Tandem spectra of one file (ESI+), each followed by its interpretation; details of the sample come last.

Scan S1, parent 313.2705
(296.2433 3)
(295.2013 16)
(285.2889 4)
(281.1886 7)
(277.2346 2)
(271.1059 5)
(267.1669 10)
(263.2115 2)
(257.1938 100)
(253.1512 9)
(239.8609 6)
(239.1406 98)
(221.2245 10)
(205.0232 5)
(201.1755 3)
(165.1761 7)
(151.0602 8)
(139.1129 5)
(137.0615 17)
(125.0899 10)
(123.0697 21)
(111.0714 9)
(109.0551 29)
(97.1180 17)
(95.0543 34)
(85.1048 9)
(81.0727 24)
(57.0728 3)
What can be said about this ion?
Ion formula C19H37O3+; adduct and structure open. This scan alone may not settle the call. Some main peaks are unassigned, so the spectrum may be mixed. tR 1424 s.

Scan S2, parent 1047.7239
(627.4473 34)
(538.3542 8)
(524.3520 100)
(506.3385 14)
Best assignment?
Ion formula C52H109N2O14P2+; adduct and structure open. This scan alone may not settle the call. Some main peaks are unassigned, so the spectrum may be mixed. tR 1413 s.

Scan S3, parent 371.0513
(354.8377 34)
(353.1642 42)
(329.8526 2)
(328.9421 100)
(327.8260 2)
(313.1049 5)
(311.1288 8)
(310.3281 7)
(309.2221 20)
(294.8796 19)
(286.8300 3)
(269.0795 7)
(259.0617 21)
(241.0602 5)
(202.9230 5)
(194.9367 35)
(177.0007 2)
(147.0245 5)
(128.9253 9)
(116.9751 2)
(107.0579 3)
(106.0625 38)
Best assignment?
Likely metal adduct ion. This scan alone may not settle the call. tR 1312 s.

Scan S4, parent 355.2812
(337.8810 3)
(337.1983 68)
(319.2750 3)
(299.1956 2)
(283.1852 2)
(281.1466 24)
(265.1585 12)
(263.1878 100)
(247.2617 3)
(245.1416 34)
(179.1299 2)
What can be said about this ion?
Ion formula C21H39O4+; adduct and structure open. This scan alone may not settle the call. Some main peaks are unassigned, so the spectrum may be mixed. tR 1287 s.

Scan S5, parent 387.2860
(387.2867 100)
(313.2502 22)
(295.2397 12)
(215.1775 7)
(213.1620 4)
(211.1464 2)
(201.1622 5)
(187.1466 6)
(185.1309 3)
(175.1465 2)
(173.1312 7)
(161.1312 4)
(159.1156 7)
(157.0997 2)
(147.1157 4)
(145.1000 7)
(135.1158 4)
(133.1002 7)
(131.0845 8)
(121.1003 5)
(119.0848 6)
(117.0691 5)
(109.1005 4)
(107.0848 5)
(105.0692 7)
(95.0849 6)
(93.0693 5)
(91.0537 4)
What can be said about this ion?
Tentatively the lipid MG 22:5 (C25H40O4, [M+H-H2O]+). tR 1304 s.
Annotated peaks: 91.0537: C7H7+; 93.0693: C7H9+; 95.0849: C7H11+; 105.0692: C8H9+; 107.0848: C8H11+; 109.1005: C8H13+; 117.0691: C9H9+; 119.0848: C9H11+; 121.1003: C9H13+; 131.0845: C10H11+; 133.1002: C10H13+; 135.1158: C10H15+; 145.1000: C11H13+; 147.1157: C11H15+; 157.0997: C12H13+; 159.1156: C12H15+; 161.1312: C12H17+; 173.1312: C13H17+; 175.1465: C13H19+; 185.1309: C14H17+; 187.1466: C14H19+; 201.1622: C15H21+; 211.1464: C16H19+; 213.1620: C16H21+; 215.1775: C16H23+; 295.2397: C22H31+ loss of C3H8O3; 313.2502: C22H33O+ loss of C3H6O2; 387.2867: C25H39O3+ (precursor)

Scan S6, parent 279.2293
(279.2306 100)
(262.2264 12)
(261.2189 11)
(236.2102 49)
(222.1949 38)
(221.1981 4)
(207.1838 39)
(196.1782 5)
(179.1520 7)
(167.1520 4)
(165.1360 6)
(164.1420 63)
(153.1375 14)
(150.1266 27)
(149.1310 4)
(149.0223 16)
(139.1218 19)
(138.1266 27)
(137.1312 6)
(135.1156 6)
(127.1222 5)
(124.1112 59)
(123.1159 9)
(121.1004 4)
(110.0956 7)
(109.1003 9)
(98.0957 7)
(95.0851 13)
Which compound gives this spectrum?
Best ion formula, uncertain: C18H31O2+. Some main peaks are unassigned, so the spectrum may be mixed. tR 1313 s.

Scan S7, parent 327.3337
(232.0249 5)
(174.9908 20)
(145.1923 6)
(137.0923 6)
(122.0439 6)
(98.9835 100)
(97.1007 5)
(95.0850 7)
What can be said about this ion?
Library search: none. Formula: undetermined. Fragments with one fitting formula: 97.1007 C7H13+, 95.0850 C7H11+. tR 1418 s.

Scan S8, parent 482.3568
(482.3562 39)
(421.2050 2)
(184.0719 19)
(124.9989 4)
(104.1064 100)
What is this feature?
Likely the lipid LPC O-16:0 (C24H52NO6P, [M+H]+). tR 1316 s.
Annotated peaks: 104.1064: C5H14NO+; 184.0719: C5H15NO4P+; 482.3562: C24H53NO6P+ (precursor)

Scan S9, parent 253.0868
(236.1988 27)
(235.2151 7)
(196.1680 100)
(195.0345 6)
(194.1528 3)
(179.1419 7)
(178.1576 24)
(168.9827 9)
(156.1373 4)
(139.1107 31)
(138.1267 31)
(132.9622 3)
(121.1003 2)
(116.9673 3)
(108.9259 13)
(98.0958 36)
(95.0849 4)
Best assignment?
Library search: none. Formula: undetermined. Fragments with one fitting formula: 139.1107 C9H15O+. tR 1324 s.

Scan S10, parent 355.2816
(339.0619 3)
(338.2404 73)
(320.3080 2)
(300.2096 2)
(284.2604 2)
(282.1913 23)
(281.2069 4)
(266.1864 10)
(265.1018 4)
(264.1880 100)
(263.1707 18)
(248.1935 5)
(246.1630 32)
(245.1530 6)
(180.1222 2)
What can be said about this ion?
Best ion formula, uncertain: C21H39O4+. This scan alone may not settle the call. Some main peaks are unassigned, so the spectrum may be mixed. tR 1270 s.

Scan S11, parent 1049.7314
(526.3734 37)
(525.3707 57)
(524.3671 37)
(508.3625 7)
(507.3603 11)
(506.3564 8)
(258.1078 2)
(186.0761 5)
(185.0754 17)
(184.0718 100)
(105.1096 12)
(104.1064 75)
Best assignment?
Best ion formula, uncertain: C52H109N2O14P2+. What was isolated is the M+2 isotope of that ion. tR 1397 s.

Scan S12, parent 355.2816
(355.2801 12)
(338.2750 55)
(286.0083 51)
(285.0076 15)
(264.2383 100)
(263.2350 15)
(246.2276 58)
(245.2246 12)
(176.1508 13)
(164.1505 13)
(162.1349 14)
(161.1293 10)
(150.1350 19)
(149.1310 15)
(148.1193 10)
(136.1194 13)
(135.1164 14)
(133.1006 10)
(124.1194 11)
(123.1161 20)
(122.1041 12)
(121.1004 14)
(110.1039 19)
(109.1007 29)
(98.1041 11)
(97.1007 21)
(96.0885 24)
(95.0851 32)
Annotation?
Best ion formula, uncertain: C21H39O4+. Some main peaks are unassigned, so the spectrum may be mixed. tR 1270 s.

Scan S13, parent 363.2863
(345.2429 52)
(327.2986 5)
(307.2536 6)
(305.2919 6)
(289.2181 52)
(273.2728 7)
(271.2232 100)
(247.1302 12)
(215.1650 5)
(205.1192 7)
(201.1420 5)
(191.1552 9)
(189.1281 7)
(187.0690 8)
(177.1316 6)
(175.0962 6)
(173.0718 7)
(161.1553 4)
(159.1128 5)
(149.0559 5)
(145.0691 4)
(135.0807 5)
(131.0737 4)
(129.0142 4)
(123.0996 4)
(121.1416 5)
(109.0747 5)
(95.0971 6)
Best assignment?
Ion formula C23H39O3+; adduct and structure open. This scan alone may not settle the call. Some main peaks are unassigned, so the spectrum may be mixed. tR 1368 s.

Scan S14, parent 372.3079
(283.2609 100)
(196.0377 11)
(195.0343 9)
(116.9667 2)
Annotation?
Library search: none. Candidate ion formulas, none certain: C21H42NO4+ (47% of fragment height). tR 1309 s.

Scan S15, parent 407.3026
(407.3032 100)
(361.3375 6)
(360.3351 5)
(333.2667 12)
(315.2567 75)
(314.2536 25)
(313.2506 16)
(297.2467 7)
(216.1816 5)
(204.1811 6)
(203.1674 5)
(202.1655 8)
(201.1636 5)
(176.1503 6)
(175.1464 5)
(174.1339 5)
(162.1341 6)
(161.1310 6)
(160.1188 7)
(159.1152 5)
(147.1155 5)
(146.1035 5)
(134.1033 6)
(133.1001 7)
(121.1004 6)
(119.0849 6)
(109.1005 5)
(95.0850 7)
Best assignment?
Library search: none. Formula: undetermined. Fragments with one fitting formula: 174.1339 C6H16N5O+, 161.1310 C12H17+, 159.1152 C12H15+, 147.1155 C11H15+, 133.1001 C10H13+, 121.1004 C9H13+, 119.0849 C9H11+, 109.1005 C8H13+, 95.0850 C7H11+. tR 1306 s.

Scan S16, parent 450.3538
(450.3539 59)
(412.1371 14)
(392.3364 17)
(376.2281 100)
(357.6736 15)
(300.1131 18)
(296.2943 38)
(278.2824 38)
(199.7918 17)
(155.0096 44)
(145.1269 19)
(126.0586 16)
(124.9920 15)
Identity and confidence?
Best ion formula, uncertain: C27H48NO4+. Some main peaks are unassigned, so the spectrum may be mixed. tR 1298 s.

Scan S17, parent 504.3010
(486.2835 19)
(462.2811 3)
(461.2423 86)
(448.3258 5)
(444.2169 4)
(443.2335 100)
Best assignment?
Ion formula C23H48NNaO7P+; adduct and structure open. This scan alone may not settle the call. Some main peaks are unassigned, so the spectrum may be mixed. tR 1430 s.

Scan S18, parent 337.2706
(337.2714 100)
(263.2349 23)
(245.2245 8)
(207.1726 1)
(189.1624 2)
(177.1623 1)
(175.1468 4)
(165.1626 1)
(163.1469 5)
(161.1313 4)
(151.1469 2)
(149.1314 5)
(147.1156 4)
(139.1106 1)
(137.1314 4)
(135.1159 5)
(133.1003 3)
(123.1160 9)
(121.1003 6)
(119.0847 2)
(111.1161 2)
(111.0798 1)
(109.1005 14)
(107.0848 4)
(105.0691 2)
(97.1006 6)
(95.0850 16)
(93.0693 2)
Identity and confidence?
Likely the lipid MG 18:2 (C21H38O4, [M+H-H2O]+). tR 1327 s.
Annotated peaks: 93.0693: C7H9+; 95.0850: C7H11+; 97.1006: C7H13+; 105.0691: C8H9+; 107.0848: C8H11+; 109.1005: C8H13+; 111.0798: C7H11O+; 111.1161: C8H15+; 119.0847: C9H11+; 121.1003: C9H13+; 123.1160: C9H15+; 133.1003: C10H13+; 135.1159: C10H15+; 137.1314: C10H17+; 139.1106: C9H15O+; 147.1156: C11H15+; 149.1314: C11H17+; 151.1469: C11H19+; 161.1313: C12H17+; 163.1469: C12H19+; 165.1626: C12H21+; 175.1468: C13H19+; 177.1623: C13H21+; 189.1624: C14H21+; 207.1726: C14H23O+; 245.2245: C18H29+ loss of C3H8O3; 263.2349: C18H31O+ loss of C3H6O2; 337.2714: C21H37O3+ (precursor)

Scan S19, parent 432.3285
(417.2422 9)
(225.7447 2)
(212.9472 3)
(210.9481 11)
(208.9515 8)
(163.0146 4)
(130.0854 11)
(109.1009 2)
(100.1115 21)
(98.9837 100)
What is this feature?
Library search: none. Formula: undetermined. Fragments with one fitting formula: 130.0854 C6H12NO2+, 100.1115 C6H14N+. tR 1295 s.

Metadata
Sample origin: Mus musculus
Material: lung
Strain: C57BL/6J
Method: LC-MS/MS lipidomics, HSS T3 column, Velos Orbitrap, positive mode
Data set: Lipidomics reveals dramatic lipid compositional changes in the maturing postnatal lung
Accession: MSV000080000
